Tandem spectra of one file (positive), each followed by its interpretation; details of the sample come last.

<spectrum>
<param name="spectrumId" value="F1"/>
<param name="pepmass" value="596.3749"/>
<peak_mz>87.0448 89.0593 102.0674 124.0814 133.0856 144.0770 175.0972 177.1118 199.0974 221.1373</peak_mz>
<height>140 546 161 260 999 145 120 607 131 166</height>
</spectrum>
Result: Low-mass fragments fit 89.0593 C4H9O2+, 87.0448 C4H7O2+. Formula: undetermined. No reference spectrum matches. Retention 6.2 min.

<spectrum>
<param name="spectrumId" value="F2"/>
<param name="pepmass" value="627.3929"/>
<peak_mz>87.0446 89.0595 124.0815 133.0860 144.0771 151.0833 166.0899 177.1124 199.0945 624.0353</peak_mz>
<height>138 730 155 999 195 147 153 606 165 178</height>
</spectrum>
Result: Low-mass fragments fit 89.0595 C4H9O2+, 87.0446 C4H7O2+. Formula: undetermined. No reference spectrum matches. Retention 6.2 min.

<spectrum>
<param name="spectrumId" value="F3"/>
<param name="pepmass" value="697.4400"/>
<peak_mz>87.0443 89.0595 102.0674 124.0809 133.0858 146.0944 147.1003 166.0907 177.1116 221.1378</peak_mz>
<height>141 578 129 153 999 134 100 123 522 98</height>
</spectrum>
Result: Low-mass fragments fit 89.0595 C4H9O2+, 87.0443 C4H7O2+. Formula: undetermined. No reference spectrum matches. Retention 6.2 min.

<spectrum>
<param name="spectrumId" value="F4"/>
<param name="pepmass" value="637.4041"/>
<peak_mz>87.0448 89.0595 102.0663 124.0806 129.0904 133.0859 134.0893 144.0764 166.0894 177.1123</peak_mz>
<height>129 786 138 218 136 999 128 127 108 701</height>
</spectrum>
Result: Low-mass fragments fit 144.0764 C5H10N3O2+, 102.0663 C3H8N3O+, 89.0595 C4H9O2+, 87.0448 C4H7O2+. Formula: undetermined. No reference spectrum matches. Retention 6.2 min.

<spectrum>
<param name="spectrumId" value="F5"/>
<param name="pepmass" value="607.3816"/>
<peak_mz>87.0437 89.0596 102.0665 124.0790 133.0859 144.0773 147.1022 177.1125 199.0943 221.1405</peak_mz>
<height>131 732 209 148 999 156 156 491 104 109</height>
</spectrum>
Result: Low-mass fragments fit 147.1022 C7H15O3+, 89.0596 C4H9O2+, 87.0437 C4H7O2+. Formula: undetermined. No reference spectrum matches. Retention 6.2 min.

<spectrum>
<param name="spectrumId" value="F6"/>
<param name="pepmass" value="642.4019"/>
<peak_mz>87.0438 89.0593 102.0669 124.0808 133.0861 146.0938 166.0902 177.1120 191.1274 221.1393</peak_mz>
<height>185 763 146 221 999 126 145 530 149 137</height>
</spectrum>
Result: Low-mass fragments fit 89.0593 C4H9O2+, 87.0438 C4H7O2+. Formula: undetermined. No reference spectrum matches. Retention 6.3 min.

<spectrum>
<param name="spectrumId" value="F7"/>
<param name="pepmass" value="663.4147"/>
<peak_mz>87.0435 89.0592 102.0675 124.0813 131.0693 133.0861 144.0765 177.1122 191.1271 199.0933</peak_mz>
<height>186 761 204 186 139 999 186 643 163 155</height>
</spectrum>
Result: Low-mass fragments fit 144.0765 C5H10N3O2+, 89.0592 C4H9O2+, 87.0435 C4H7O2+. Formula: undetermined. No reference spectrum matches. Retention 6.3 min.

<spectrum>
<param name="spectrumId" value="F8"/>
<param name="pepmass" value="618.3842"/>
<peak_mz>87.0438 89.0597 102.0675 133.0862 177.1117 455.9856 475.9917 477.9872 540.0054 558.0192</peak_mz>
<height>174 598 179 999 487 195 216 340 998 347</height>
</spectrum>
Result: Low-mass fragments fit 89.0597 C4H9O2+, 87.0438 C4H7O2+. Formula: undetermined. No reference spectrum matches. Retention 6.3 min.

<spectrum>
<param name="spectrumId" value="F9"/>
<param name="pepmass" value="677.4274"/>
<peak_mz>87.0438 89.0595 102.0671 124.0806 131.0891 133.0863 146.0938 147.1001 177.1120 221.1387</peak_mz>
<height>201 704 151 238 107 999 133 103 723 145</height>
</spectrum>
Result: Low-mass fragments fit 89.0595 C4H9O2+, 87.0438 C4H7O2+. Formula: undetermined. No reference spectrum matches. Retention 6.3 min.

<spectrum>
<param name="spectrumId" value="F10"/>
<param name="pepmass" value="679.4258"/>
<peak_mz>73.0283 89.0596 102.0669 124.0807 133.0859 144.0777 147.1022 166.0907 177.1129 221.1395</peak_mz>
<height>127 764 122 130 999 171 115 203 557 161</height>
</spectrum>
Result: Low-mass fragments fit 147.1022 C7H15O3+, 89.0596 C4H9O2+, 73.0283 C3H5O2+. Formula: undetermined. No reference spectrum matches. Retention 6.3 min.

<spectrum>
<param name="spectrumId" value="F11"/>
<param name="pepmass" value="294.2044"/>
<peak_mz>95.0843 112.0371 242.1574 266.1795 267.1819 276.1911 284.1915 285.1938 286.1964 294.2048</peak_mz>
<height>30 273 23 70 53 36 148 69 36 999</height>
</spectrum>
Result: [M+Na]+ of C15H29NO3; probably N-Dodecanoyl-N-methylglycine, CCCCCCCCCCCC(=O)N(C)CC(=O)O or a near isomer. Retention 6.4 min.

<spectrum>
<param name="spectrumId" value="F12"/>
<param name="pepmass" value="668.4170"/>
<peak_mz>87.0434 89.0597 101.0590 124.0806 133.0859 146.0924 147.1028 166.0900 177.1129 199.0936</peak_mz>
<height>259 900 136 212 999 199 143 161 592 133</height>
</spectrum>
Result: Low-mass fragments fit 146.0924 C5H12N3O2+, 89.0597 C4H9O2+, 87.0434 C4H7O2+. Formula: undetermined. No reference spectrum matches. Retention 6.5 min.

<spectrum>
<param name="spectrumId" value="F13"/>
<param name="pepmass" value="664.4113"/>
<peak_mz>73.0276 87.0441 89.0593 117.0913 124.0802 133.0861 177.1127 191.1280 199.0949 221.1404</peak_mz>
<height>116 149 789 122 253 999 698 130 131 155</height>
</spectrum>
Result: Low-mass fragments fit 117.0913 C6H13O2+, 89.0593 C4H9O2+, 87.0441 C4H7O2+, 73.0276 C3H5O2+. Formula: undetermined. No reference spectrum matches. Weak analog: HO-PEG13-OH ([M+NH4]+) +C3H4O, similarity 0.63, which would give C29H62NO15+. Retention 6.5 min.

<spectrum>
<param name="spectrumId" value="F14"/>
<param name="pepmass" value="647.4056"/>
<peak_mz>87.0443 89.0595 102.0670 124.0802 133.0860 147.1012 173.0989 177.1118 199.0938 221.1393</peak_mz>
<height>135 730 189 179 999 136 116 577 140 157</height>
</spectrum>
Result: Low-mass fragments fit 89.0595 C4H9O2+, 87.0443 C4H7O2+. Formula: undetermined. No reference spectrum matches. Retention 6.6 min.

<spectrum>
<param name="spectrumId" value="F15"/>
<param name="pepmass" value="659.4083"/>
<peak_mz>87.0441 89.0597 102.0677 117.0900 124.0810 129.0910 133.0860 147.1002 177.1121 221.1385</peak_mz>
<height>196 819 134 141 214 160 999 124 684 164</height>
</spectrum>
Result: Low-mass fragments fit 129.0910 C7H13O2+, 89.0597 C4H9O2+, 87.0441 C4H7O2+. Formula: undetermined. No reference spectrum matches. Retention 6.6 min.

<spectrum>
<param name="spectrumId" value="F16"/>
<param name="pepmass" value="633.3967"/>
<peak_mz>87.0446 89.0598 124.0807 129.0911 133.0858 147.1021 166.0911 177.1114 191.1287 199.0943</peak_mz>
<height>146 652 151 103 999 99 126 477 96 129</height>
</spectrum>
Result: Low-mass fragments fit 147.1021 C7H15O3+, 129.0911 C7H13O2+, 89.0598 C4H9O2+, 87.0446 C4H7O2+. Formula: undetermined. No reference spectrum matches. Retention 6.6 min.

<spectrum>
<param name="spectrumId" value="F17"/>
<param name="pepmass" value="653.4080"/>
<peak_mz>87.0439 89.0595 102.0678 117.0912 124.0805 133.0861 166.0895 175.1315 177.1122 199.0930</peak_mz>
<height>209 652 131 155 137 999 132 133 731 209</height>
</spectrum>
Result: Low-mass fragments fit 117.0912 C6H13O2+, 89.0595 C4H9O2+, 87.0439 C4H7O2+. Formula: undetermined. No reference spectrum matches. Retention 6.6 min.

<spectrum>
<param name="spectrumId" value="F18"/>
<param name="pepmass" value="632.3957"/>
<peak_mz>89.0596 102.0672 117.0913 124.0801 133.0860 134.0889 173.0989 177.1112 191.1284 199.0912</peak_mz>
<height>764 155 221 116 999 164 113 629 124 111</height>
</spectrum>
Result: Low-mass fragments fit 117.0913 C6H13O2+, 89.0596 C4H9O2+. Formula: undetermined. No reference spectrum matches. Retention 6.7 min.

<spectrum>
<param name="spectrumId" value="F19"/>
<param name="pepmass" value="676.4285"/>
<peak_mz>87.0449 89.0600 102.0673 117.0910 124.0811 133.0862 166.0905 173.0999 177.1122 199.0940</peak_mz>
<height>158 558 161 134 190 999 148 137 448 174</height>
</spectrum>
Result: Low-mass fragments fit 117.0910 C6H13O2+, 89.0600 C4H9O2+, 87.0449 C4H7O2+. Formula: undetermined. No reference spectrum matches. Retention 6.7 min.

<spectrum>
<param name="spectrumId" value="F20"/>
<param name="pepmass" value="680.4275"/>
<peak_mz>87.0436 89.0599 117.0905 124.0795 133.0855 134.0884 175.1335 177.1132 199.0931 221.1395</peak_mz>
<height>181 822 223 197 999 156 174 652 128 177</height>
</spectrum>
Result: Low-mass fragments fit 89.0599 C4H9O2+, 87.0436 C4H7O2+. Formula: undetermined. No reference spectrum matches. Retention 6.8 min.

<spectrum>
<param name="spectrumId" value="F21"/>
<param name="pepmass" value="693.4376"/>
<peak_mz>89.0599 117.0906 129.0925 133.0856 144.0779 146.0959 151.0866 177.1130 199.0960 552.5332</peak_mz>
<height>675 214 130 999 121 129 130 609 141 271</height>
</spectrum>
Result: Low-mass fragments fit 151.0866 C8H11N2O+, 146.0959 C10H12N+, 89.0599 C4H9O2+. Formula: undetermined. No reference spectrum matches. Retention 6.9 min.

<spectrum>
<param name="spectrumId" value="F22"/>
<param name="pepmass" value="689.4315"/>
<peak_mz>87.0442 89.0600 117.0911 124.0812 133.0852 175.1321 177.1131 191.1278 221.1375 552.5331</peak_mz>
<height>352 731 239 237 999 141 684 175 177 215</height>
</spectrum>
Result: Tentative composition C32H65O15+. This spectrum alone may not be enough to confirm it. Retention 6.9 min.
Candidates for C32H64O15 [M+H]+, with the chance of each: C=CCOCCOCCOCCOCCOCCOCCOCCOCCOCCOCCOCCOCCOCCOCCOC: 0.24; not listed: 0.76
Peak assignments: 221.1375 C10H21O5+; 191.1278 C9H19O4+; 175.1321 C9H19O3+; 117.0911 C6H13O2+; 89.0600 C4H9O2+; 87.0442 C4H7O2+

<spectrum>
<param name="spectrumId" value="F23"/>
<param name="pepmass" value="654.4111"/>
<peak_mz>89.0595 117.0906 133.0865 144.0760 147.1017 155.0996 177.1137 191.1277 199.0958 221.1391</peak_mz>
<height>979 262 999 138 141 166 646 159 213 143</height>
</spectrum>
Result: Low-mass fragments fit 147.1017 C7H15O3+, 144.0760 C5H10N3O2+, 89.0595 C4H9O2+. Formula: undetermined. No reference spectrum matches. Retention 6.9 min.

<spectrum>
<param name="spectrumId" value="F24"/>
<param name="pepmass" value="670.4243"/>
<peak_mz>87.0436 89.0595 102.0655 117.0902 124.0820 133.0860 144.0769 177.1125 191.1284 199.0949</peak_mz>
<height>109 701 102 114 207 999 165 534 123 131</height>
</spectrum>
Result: Low-mass fragments fit 102.0655 C3H8N3O+, 89.0595 C4H9O2+, 87.0436 C4H7O2+. Formula: undetermined. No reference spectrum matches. Retention 6.9 min.

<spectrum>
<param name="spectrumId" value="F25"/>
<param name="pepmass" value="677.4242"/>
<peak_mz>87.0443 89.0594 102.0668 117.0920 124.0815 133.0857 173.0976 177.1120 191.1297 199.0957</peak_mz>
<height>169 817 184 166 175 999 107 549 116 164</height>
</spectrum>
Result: Low-mass fragments fit 89.0594 C4H9O2+, 87.0443 C4H7O2+. Formula: undetermined. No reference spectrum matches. Retention 6.9 min.

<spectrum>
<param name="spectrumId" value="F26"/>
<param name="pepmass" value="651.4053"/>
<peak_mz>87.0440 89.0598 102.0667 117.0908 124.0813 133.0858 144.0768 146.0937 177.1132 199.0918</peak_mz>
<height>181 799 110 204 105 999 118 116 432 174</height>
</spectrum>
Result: Low-mass fragments fit 144.0768 C5H10N3O2+, 89.0598 C4H9O2+, 87.0440 C4H7O2+. Formula: undetermined. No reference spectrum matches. Retention 6.9 min.

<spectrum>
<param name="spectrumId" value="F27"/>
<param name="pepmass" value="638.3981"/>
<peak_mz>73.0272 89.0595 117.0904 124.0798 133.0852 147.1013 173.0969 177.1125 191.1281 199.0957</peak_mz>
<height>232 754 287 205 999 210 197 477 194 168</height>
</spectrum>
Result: Low-mass fragments fit 89.0595 C4H9O2+. Formula: undetermined. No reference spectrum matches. Retention 6.9 min.

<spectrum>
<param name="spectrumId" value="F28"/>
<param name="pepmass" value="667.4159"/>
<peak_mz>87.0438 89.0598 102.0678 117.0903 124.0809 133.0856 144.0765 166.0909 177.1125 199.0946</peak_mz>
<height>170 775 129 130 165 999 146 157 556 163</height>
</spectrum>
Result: Low-mass fragments fit 144.0765 C5H10N3O2+, 89.0598 C4H9O2+, 87.0438 C4H7O2+. Formula: undetermined. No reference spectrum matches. Retention 6.9 min.

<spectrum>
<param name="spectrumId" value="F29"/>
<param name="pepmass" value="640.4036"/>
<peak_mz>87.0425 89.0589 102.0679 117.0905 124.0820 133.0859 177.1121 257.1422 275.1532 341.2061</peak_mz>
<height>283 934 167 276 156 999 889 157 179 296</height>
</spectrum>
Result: Tentative composition C27H60NO15+. The selected precursor is its M+2 isotope peak. Retention 6.9 min.

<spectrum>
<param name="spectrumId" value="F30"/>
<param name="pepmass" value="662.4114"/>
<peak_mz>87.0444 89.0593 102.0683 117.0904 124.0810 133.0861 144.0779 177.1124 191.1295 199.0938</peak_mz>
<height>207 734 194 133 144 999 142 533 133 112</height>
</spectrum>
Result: Low-mass fragments fit 89.0593 C4H9O2+, 87.0444 C4H7O2+. Formula: undetermined. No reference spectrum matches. Retention 7.0 min.

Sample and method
Source: Homo sapiens
Acquired on: maXis
Preparation in this study: Saliva extracted with standard methanol extraction; C18 reversed-phase UHPLC, Bruker maXis Impact, positive mode LC-MS/MS, 12 min gradient.
Material: saliva
Extract: methanol
Treatment: after tooth brushing
Time: time point 2
Project: SEED - Saliva Metabolomics
Tags: SEED, Saliva
